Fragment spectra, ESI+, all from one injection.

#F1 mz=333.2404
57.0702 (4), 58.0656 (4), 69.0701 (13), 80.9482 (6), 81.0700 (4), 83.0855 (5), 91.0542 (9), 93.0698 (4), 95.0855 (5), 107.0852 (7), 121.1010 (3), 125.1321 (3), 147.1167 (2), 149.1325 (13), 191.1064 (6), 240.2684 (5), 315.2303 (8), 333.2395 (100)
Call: Precursor loses H2O to 315.2303. Low-mass fragments fit 149.1325 C11H17+, 147.1167 C11H15+, 125.1321 C9H17+, 121.1010 C9H13+, 107.0852 C8H11+, 95.0855 C7H11+, 93.0698 C7H9+, 91.0542 C7H7+, 83.0855 C6H11+, 81.0700 C6H9+, 69.0701 C5H9+, 58.0656 C3H8N+, 57.0702 C4H9+. Eluted at 320 s.

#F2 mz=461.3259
69.0702 (8, C5H9+), 73.0287 (26, C3H5O2+), 80.9480 (13), 81.0701 (9, C6H9+), 83.0856 (8, C6H11+), 89.0597 (34), 95.0855 (65, C7H11+), 97.1012 (11, C7H13+), 109.1014 (12, C8H13+), 123.1169 (14, C9H15+), 127.0756 (7, C7H11O2+), 131.0855 (8, C10H11+), 133.0860 (17), 137.1325 (7, C10H17+), 191.1069 (11, C12H15O2+), 221.2265 (12, C16H29+), 317.2471 (100, C21H33O2+), 318.2481 (13)
Call: Likely formula C28H44O5 ([M+H]+, ion C28H45O5+). (p = 0.78). Eluted at 326 s.
Possible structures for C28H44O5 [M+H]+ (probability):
  37% Chaxine D, CC(C)C(C)CCC(C)C1CCC2C(=CC(=O)OC3(C)CCC(O)CC3=O)C(=O)CCC21C
  63% other

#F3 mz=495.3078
80.9479 (3), 89.0598 (4), 133.0856 (2), 177.1123 (1), 283.1751 (3), 312.0023 (1), 312.0387 (1), 330.7479 (1), 369.2402 (26, C22H34NaO3+), 370.2437 (3), 487.0520 (1), 495.3080 (100, C29H44NaO5+ precursor)
Call: Ion formula probably C29H44NaO5+. (p = 0.51). Eluted at 322 s.

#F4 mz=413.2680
55.0548 (13, C4H7+), 57.0705 (14, C4H9+), 69.0702 (27, C5H9+), 80.9480 (18), 81.0700 (20, C6H9+), 83.0858 (8, C6H11+), 87.0442 (18, C4H7O2+), 95.0854 (26, C7H11+), 97.1011 (54, C7H13+), 109.0648 (30, C7H9O+), 109.1013 (16, C8H13+), 121.1013 (21, C9H13+), 135.1167 (20, C10H15+), 145.1013 (8, C11H13+), 191.1068 (19, C12H15O2+), 191.1794 (32, C14H23+), 287.2000 (100, C19H27O2+), 395.2944 (14)
Call: Ion formula probably C26H37O4+. (p = 0.59). Eluted at 318 s.

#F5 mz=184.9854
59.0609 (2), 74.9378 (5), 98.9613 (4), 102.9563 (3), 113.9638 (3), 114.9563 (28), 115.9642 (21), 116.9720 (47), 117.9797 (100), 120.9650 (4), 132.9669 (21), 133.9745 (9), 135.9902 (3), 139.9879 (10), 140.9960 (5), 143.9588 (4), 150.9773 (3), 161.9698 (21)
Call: Reads as inorganic or metal-containing ion. (p = 0.80). Eluted at 321 s.

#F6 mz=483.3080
56.9486 (1), 73.0285 (1, C3H5O2+), 80.9482 (5), 82.9452 (1), 89.0601 (3), 101.0713 (1), 104.1071 (6), 133.0859 (1), 184.0737 (1), 184.8884 (1), 250.1362 (1), 357.2407 (27), 357.9205 (1), 358.2437 (1), 483.3082 (100, C28H44NaO5+ precursor)
Call: Likely formula C28H44O5 ([M+Na]+, ion C28H44NaO5+). This ion alone may not settle the call. (p = 0.75). Eluted at 326 s.

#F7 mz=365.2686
57.0704 (18, C4H9+), 69.0701 (14, C5H9+), 71.0860 (19, C5H11+), 73.0286 (67, C3H5O2+), 80.9479 (39), 81.0701 (22, C6H9+), 82.9451 (9), 89.0597 (100), 93.0699 (21, C7H9+), 95.0857 (18, C7H11+), 121.1012 (23, C9H13+), 133.0860 (16), 149.0956 (28, C10H13O+), 151.0965 (98, C6H15O4+), 152.0999 (8), 163.1115 (9, C11H15O+), 333.2426 (82, C21H33O3+), 333.2785 (10)
Call: Likely formula C22H36O4 ([M+H]+, ion C22H37O4+). (p = 0.72). Eluted at 325 s.

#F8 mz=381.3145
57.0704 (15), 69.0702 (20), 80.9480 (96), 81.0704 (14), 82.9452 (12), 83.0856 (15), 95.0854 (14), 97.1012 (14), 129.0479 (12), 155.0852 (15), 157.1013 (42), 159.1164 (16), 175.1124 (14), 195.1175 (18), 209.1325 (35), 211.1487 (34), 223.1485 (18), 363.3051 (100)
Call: Precursor loses H2O to 363.3051. Low-mass fragments fit 159.1164 C12H15+, 157.1013 C12H13+, 155.0852 C12H11+, 97.1012 C7H13+, 95.0854 C7H11+, 83.0856 C6H11+, 81.0704 C6H9+, 69.0702 C5H9+, 57.0704 C4H9+. Eluted at 327 s.

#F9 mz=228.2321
55.0547 (9, C4H7+), 57.0703 (6, C4H9+), 69.0701 (14, C5H9+), 70.0655 (13, C4H8N+), 71.0859 (4, C5H11+), 83.0856 (9, C6H11+), 84.0809 (18, C5H10N+), 97.1011 (6, C7H13+), 116.9519 (5), 117.9597 (3), 118.9673 (4), 119.9752 (14), 134.9620 (3), 142.9910 (3), 145.9546 (2), 163.9651 (15), 210.2223 (4, C14H28N+), 228.2323 (100, C14H30NO+ precursor)
Call: Likely formula C14H29NO ([M+H]+, ion C14H30NO+). (p = 0.89). Eluted at 321 s.

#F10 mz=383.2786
57.0704 (3), 67.0547 (2), 69.0702 (78, C5H9+), 73.0288 (5, C3H5O2+), 75.0444 (5, C3H7O2+), 80.9480 (21), 81.0700 (3), 82.9449 (5), 89.0598 (5), 101.0960 (59, C6H13O+), 107.0852 (5, C8H11+), 131.1066 (100, C7H15O2+), 147.1167 (2), 207.1375 (6, C13H19O2+), 287.2018 (4, C19H27O2+), 291.2314 (7, C19H31O2+), 319.2265 (34, C20H31O3+), 351.2535 (8, C21H35O4+)
Call: Likely formula C22H38O5 ([M+H]+, ion C22H39O5+). (p = 0.85). Eluted at 319 s.

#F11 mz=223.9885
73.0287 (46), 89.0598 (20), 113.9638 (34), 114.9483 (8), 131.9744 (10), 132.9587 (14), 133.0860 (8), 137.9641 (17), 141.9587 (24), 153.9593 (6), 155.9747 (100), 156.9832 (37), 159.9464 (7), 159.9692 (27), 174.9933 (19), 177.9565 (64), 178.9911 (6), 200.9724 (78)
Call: Reads as inorganic or metal-containing ion. (p = 0.80). Eluted at 326 s.

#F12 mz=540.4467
57.0703 (22, C4H9+), 69.0699 (3), 71.0858 (23, C5H11+), 73.0285 (2), 73.0650 (6, C4H9O+), 80.9480 (7), 85.1013 (19, C6H13+), 87.0441 (4), 89.0598 (100), 97.1012 (4), 99.1168 (2), 117.0910 (5, C6H13O2+), 133.0859 (55), 177.1122 (16), 285.2785 (5, C18H37O2+), 327.2005 (10, C14H31O8+), 447.3454 (4), 523.4219 (6, C28H59O8+)
Call: Tentatively CCCCCCCCCCCCCCOCCOCCOCCOCCOCCOCCOCCO or a related isomer (C28H58O8, [M+NH4]+). Likely class: Organooxygen compounds. (p = 0.60). Eluted at 325 s.
Possible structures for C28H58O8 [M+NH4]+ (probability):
  60% CCCCCCCCCCCCCCOCCOCCOCCOCCOCCOCCOCCO
  40% other

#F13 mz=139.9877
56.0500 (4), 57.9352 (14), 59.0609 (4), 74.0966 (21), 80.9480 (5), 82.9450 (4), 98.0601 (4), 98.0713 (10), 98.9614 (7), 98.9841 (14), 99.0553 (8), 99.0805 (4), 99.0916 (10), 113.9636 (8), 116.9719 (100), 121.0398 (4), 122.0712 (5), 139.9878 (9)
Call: Likely nickel adduct ion: NiC4H6N2+. (p = 0.60). Eluted at 318 s.

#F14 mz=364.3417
57.0703 (31, C4H9+), 69.0705 (5, C5H9+), 71.0858 (28, C5H11+), 73.0286 (11, C3H5O2+), 80.9480 (10), 85.1012 (18, C6H13+), 89.0597 (95), 90.9769 (5), 97.1014 (2), 107.0709 (6, C4H11O3+), 133.0862 (21), 149.0241 (5), 151.0966 (100, C6H15O4+), 347.3152 (3)
Call: [M+NH4]+ of C20H42O4; probably 2-[2-(2-tetradecoxyethoxy)ethoxy]ethanol, CCCCCCCCCCCCCCOCCOCCOCCO or a near isomer. Likely class: Organooxygen compounds. (p = 0.71). Eluted at 327 s.
Possible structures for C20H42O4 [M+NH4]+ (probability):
  71% 2-[2-(2-tetradecoxyethoxy)ethoxy]ethanol, CCCCCCCCCCCCCCOCCOCCOCCO
  29% other

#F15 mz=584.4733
57.0704 (27, C4H9+), 71.0859 (28, C5H11+), 73.0653 (5, C4H9O+), 80.9481 (3), 83.0858 (3), 85.1012 (20, C6H13+), 89.0598 (100, C4H9O2+), 97.1012 (5, C7H13+), 133.0860 (54, C6H13O3+), 177.1127 (15, C8H17O4+), 281.2958 (3), 282.2758 (18), 283.2813 (21), 300.3109 (3), 343.2238 (8), 371.2274 (4, C16H35O9+), 538.5410 (5), 567.4452 (4)
Call: Tentatively CCCCCCCCCCCCCCOCCOCCOCCOCCOCCOCCOCCOCCO or a related isomer (C30H62O9, [M+NH4]+). Likely class: Organooxygen compounds. (p = 0.58). Eluted at 324 s.
Possible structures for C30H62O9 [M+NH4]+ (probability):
  58% CCCCCCCCCCCCCCOCCOCCOCCOCCOCCOCCOCCOCCO
  42% other

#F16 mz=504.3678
57.0704 (6, C4H9+), 59.0608 (6), 69.0702 (23, C5H9+), 73.0287 (15, C3H5O2+), 80.9481 (9), 83.0855 (10, C6H11+), 89.0598 (16), 93.0700 (5, C7H9+), 95.0854 (5, C7H11+), 121.1009 (5, C9H13+), 133.0863 (9), 149.1325 (24, C11H17+), 191.1068 (16, C12H15O2+), 219.2115 (8, C16H27+), 245.1525 (6, C16H21O2+), 315.2316 (100, C21H31O2+), 316.2342 (12), 333.2418 (27, C21H33O3+)
Call: Likely formula C30H46O5 ([M+NH4]+, ion C30H50NO5+). (p = 0.87). Eluted at 320 s.

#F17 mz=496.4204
57.0704 (23, C4H9+), 69.0703 (3), 71.0858 (25, C5H11+), 73.0651 (4, C4H9O+), 80.9480 (5), 83.0856 (4), 85.1012 (16, C6H13+), 89.0598 (100), 97.1011 (5, C7H13+), 99.1167 (2), 107.0702 (2), 117.0912 (3), 133.0860 (46), 177.1122 (12), 239.1478 (3), 283.1748 (17, C12H27O7+), 447.3459 (3), 479.3944 (11, C26H55O7+)
Call: Tentatively 3,6,9,12,15,18-Hexaoxadotriacontan-1-ol, CCCCCCCCCCCCCCOCCOCCOCCOCCOCCOCCO or a related isomer (C26H54O7, [M+NH4]+). Likely class: Organooxygen compounds. (p = 0.59). Eluted at 326 s.
Possible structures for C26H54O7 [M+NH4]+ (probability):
  59% 3,6,9,12,15,18-Hexaoxadotriacontan-1-ol, CCCCCCCCCCCCCCOCCOCCOCCOCCOCCOCCO
  41% other

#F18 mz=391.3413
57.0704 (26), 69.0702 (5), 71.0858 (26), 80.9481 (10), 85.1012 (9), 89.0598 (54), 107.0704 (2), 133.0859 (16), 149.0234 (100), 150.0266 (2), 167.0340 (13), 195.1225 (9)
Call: Ion formula probably C22H47O5+. Eluted at 328 s.

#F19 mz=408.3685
57.0704 (24, C4H9+), 69.0703 (2), 71.0858 (27, C5H11+), 80.9481 (4), 83.0856 (3), 85.1013 (17, C6H13+), 89.0598 (100), 107.0703 (7, C4H11O3+), 133.0860 (47), 151.0966 (7, C6H15O4+), 177.1124 (8), 195.1228 (51, C8H19O5+), 391.3423 (19, C22H47O5+)
Call: Tentatively 2-[2-[2-(2-tetradecoxyethoxy)ethoxy]ethoxy]ethanol, CCCCCCCCCCCCCCOCCOCCOCCOCCO or a related isomer (C22H46O5, [M+NH4]+). Likely class: Organooxygen compounds. (p = 0.57). Eluted at 327 s.
Possible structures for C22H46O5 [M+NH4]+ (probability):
  57% 2-[2-[2-(2-tetradecoxyethoxy)ethoxy]ethoxy]ethanol, CCCCCCCCCCCCCCOCCOCCOCCOCCO
  43% other

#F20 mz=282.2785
57.0704 (33, C4H9+), 69.0702 (59, C5H9+), 71.0858 (29, C5H11+), 81.0701 (30, C6H9+), 83.0857 (61, C6H11+), 87.0442 (33), 89.0598 (96), 95.0856 (36, C7H11+), 97.1012 (56, C7H13+), 100.0757 (22, C5H10NO+), 111.1168 (27, C8H15+), 114.0915 (21, C6H12NO+), 121.1012 (25, C9H13+), 133.0860 (41), 135.1168 (27, C10H15+), 247.2420 (38, C18H31+), 265.2523 (34, C18H33O+), 282.2787 (100, C18H36NO+ precursor)
Call: Ion formula C18H36NO+; adduct and structure open. Likely class: Fatty Acyls. (p = 1.00). Eluted at 321 s.

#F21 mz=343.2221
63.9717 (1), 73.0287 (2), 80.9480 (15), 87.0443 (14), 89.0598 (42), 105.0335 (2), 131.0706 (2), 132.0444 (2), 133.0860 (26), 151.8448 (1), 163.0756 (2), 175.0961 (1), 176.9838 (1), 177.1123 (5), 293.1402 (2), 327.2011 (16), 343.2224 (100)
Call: Low-mass fragments fit 133.0860 C6H13O3+, 131.0706 C6H11O3+, 89.0598 C4H9O2+, 87.0443 C4H7O2+. Eluted at 324 s.

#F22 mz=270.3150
57.0704 (71, C4H9+), 70.0653 (3), 71.0858 (61, C5H11+), 72.0891 (2), 80.9480 (17), 81.8763 (2), 82.9450 (9), 85.1011 (22, C6H13+), 87.0440 (2), 105.0825 (2), 109.0285 (2), 125.0949 (2), 158.1541 (69), 165.8515 (2), 199.9037 (2), 228.2325 (37), 229.2359 (20), 270.3148 (100, C18H40N+ precursor)
Call: Ion formula probably C18H40N+. (p = 0.53). Eluted at 323 s.

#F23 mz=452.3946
57.0703 (19, C4H9+), 71.0858 (20, C5H11+), 73.0654 (3), 80.9478 (5), 83.0860 (3), 85.1012 (15, C6H13+), 89.0597 (100), 97.1018 (3), 99.1172 (2), 107.0704 (3), 133.0859 (52), 151.0960 (4), 177.1122 (10), 195.1232 (3), 239.1489 (29, C10H23O6+), 285.2806 (3), 435.3683 (13, C24H51O6+), 447.3491 (4)
Call: [M+NH4]+ of C24H50O6; probably CCCCCCCCCCCCCCOCCOCCOCCOCCOCCO or a near isomer. Likely class: Organooxygen compounds. (p = 0.73). Eluted at 326 s.
Possible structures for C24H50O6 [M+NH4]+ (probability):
  73% CCCCCCCCCCCCCCOCCOCCOCCOCCOCCO
  27% other

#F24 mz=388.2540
80.9480 (11), 82.9450 (9), 87.0442 (3), 89.0597 (100, C4H9O2+), 90.0633 (2), 133.0858 (59, C6H13O3+), 177.1119 (16, C8H17O4+), 371.2278 (19, C16H35O9+)
Call: [M+NH4]+ of C16H34O9, probably Octaethylene glycol, OCCOCCOCCOCCOCCOCCOCCOCCO. Likely class: Organooxygen compounds. (p = 0.89). Eluted at 318 s.
Possible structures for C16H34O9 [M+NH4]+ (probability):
  89% Octaethylene glycol, OCCOCCOCCOCCOCCOCCOCCOCCO
  11% other

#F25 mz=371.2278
73.0287 (26, C3H5O2+), 80.9482 (7), 85.0760 (2), 86.0602 (5), 87.0440 (9, C4H7O2+), 89.0598 (100, C4H9O2+), 133.0859 (60, C6H13O3+), 177.1121 (11, C8H17O4+), 327.2002 (10, C14H31O8+)
Call: [M+H]+ of C16H34O9, probably Octaethylene glycol, OCCOCCOCCOCCOCCOCCOCCOCCO. Likely class: Organooxygen compounds. (p = 0.90). Eluted at 325 s.
Possible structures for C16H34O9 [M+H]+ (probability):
  90% Octaethylene glycol, OCCOCCOCCOCCOCCOCCOCCOCCO
  10% other

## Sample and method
Source given for the study: environmental samples
Mass spectrometer: Q Exactive
Preparation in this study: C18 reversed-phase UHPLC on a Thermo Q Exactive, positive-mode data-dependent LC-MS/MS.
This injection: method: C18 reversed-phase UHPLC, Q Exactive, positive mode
Study: EMP 500 Metabolomics
Keywords: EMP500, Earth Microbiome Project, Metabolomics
